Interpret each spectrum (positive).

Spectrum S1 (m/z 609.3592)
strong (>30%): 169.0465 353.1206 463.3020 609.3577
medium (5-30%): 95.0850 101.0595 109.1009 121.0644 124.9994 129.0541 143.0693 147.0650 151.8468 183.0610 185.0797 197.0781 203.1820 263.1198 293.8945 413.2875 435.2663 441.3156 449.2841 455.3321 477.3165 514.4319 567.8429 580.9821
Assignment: Tentative composition C31H54NaO10+. Retention 21.0 min.
Fragment ions: 95.0850: C7H11+ | 101.0595: C5H9O2+ | 109.1009: C8H13+ | 121.0644: C8H9O+ | 129.0541: C6H9O3+ | 143.0693: C7H11O3+ | 147.0650: C6H11O4+ | 169.0465: C6H10NaO4+ | 185.0797: C9H13O4+ | 197.0781: C8H14NaO4+ | 353.1206: C15H22NaO8+ | 455.3321: C24H48NaO6+ | 463.3020: C25H44NaO6+ | 477.3165: C26H46NaO6+ | 609.3577: precursor

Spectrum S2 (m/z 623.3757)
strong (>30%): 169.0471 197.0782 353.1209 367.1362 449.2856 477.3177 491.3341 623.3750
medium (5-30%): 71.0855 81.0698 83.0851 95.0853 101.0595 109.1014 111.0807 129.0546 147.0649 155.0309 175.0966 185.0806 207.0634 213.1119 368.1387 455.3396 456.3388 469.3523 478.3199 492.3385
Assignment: Tentative composition C32H56NaO10+. Retention 21.1 min.
Fragment ions: 71.0855: C5H11+ | 81.0698: C6H9+ | 83.0851: C6H11+ | 95.0853: C7H11+ | 101.0595: C5H9O2+ | 109.1014: C8H13+ | 111.0807: C7H11O+ | 129.0546: C6H9O3+ | 147.0649: C6H11O4+ | 155.0309: C5H8NaO4+ | 169.0471: C6H10NaO4+ | 175.0966: C8H15O4+ | 185.0806: C9H13O4+ | 197.0782: C8H14NaO4+ | 213.1119: C11H17O4+ | 353.1209: C15H22NaO8+ | 367.1362: C16H24NaO8+ | 449.2856: C24H42NaO6+ | 469.3523: C27H49O6+ | 477.3177: C26H46NaO6+ | 491.3341: C27H48NaO6+ | 623.3750: precursor

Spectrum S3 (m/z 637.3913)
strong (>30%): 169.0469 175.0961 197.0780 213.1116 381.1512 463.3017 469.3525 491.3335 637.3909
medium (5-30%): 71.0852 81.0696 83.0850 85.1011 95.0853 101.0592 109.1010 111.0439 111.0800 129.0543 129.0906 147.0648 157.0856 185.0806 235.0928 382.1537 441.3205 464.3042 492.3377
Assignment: Tentative composition C33H58NaO10+. Retention 21.1 min.
Fragment ions: 71.0852: C5H11+ | 81.0696: C6H9+ | 83.0850: C6H11+ | 85.1011: C6H13+ | 95.0853: C7H11+ | 101.0592: C5H9O2+ | 109.1010: C8H13+ | 111.0439: C6H7O2+ | 111.0800: C7H11O+ | 129.0543: C6H9O3+ | 129.0906: C7H13O2+ | 147.0648: C6H11O4+ | 157.0856: C8H13O3+ | 169.0469: C6H10NaO4+ | 175.0961: C8H15O4+ | 185.0806: C9H13O4+ | 197.0780: C8H14NaO4+ | 213.1116: C11H17O4+ | 235.0928: C11H16NaO4+ | 381.1512: C17H26NaO8+ | 441.3205: C25H45O6+ | 463.3017: C25H44NaO6+ | 469.3525: C27H49O6+ | 491.3335: C27H48NaO6+ | 637.3909: precursor

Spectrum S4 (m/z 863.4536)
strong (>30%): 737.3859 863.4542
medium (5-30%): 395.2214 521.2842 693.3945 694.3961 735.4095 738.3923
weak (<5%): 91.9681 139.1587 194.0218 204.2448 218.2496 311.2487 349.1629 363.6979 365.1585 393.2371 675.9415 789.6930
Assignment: C47H68NaO13+; most likely C47H68O13 as [M+Na]+. No structure assigned. This ion alone may not settle the call. (p = 0.82). Retention 21.0 min.
Fragment ions: 349.1629: C19H25O6+ | 365.1585: C19H25O7+ | 395.2214: C25H31O4+ | 693.3945: C39H58NaO9+ | 735.4095: C43H59O10+ | 738.3923: C40H59NaO11+• | 863.4542: precursor

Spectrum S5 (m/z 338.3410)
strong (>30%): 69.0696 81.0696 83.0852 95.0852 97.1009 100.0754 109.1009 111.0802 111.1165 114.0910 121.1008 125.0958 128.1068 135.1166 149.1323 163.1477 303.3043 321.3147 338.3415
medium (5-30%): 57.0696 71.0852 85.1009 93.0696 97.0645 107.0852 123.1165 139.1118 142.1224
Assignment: C22H44NO+; most likely C22H43NO as [M+H]+. No structure assigned. Class: Fatty Acyls. (p = 0.97). Retention 21.3 min.
Fragment ions: 57.0696: C4H9+ | 69.0696: C5H9+ | 71.0852: C5H11+ | 81.0696: C6H9+ | 83.0852: C6H11+ | 85.1009: C6H13+ | 93.0696: C7H9+ | 95.0852: C7H11+ | 97.0645: C6H9O+ | 97.1009: C7H13+ | 100.0754: C5H10NO+ | 107.0852: C8H11+ | 109.1009: C8H13+ | 111.0802: C7H11O+ | 111.1165: C8H15+ | 114.0910: C6H12NO+ | 121.1008: C9H13+ | 123.1165: C9H15+ | 125.0958: C8H13O+ | 128.1068: C7H14NO+ | 135.1166: C10H15+ | 139.1118: C9H15O+ | 142.1224: C8H16NO+ | 149.1323: C11H17+ | 163.1477: C12H19+ | 303.3043: C22H39+ (H2O + NH3 lost) | 321.3147: C22H41O+ (NH3 lost) | 338.3415: precursor

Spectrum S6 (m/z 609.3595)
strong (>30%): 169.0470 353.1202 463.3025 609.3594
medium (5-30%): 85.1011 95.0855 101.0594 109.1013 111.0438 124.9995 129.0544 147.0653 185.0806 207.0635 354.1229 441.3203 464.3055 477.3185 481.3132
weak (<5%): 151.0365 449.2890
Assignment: Tentative composition C31H54NaO10+. Retention 21.0 min.
Fragment ions: 85.1011: C6H13+ | 95.0855: C7H11+ | 101.0594: C5H9O2+ | 109.1013: C8H13+ | 111.0438: C6H7O2+ | 129.0544: C6H9O3+ | 147.0653: C6H11O4+ | 151.0365: C6H8NaO3+ | 169.0470: C6H10NaO4+ | 185.0806: C9H13O4+ | 353.1202: C15H22NaO8+ | 441.3203: C25H45O6+ | 449.2890: C26H41O6+ | 463.3025: C25H44NaO6+ | 477.3185: C26H46NaO6+ | 609.3594: precursor

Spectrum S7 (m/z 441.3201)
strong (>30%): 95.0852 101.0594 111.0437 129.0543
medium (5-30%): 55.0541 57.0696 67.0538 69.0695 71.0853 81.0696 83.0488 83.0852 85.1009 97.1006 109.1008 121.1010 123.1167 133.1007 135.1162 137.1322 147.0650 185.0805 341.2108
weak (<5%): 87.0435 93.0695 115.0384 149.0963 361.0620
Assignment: Tentative composition C25H45O6+. (p = 0.79). Retention 21.0 min.
Fragment ions: 55.0541: C4H7+ | 57.0696: C4H9+ | 67.0538: C5H7+ | 69.0695: C5H9+ | 71.0853: C5H11+ | 81.0696: C6H9+ | 83.0488: C5H7O+ | 83.0852: C6H11+ | 85.1009: C6H13+ | 87.0435: C4H7O2+ | 93.0695: C7H9+ | 95.0852: C7H11+ | 97.1006: C7H13+ | 101.0594: C5H9O2+ | 109.1008: C8H13+ | 111.0437: C6H7O2+ | 115.0384: C5H7O3+ | 121.1010: C9H13+ | 123.1167: C9H15+ | 129.0543: C6H9O3+ | 133.1007: C10H13+ | 135.1162: C10H15+ | 137.1322: C10H17+ | 147.0650: C6H11O4+ | 149.0963: C10H13O+ | 185.0805: C9H13O4+

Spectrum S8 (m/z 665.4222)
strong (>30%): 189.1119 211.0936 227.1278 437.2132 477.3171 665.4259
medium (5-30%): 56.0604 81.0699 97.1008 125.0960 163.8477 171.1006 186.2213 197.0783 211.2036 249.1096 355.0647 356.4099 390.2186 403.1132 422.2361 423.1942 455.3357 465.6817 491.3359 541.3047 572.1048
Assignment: Tentative composition C35H62NaO10+. Retention 21.3 min.
Fragment ions: 81.0699: C6H9+ | 97.1008: C7H13+ | 125.0960: C8H13O+ | 171.1006: C9H15O3+ | 189.1119: C9H17O4+ | 197.0783: C8H14NaO4+ | 211.0936: C9H16NaO4+ | 227.1278: C12H19O4+ | 249.1096: C12H18NaO4+ | 437.2132: C21H34NaO8+ | 455.3357: C26H47O6+ | 477.3171: C26H46NaO6+ | 491.3359: C29H47O6+ | 665.4259: precursor

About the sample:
Source given for the study: environmental samples
Mass spectrometer: Q Exactive
Preparation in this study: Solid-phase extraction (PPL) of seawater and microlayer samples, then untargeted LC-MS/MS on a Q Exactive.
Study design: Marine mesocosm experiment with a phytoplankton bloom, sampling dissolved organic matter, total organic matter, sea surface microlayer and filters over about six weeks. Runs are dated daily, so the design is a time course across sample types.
Extract: solid-phase extraction (PPL)
Setting: seaspray mesocosm
Material: dissolved organic matter
Project: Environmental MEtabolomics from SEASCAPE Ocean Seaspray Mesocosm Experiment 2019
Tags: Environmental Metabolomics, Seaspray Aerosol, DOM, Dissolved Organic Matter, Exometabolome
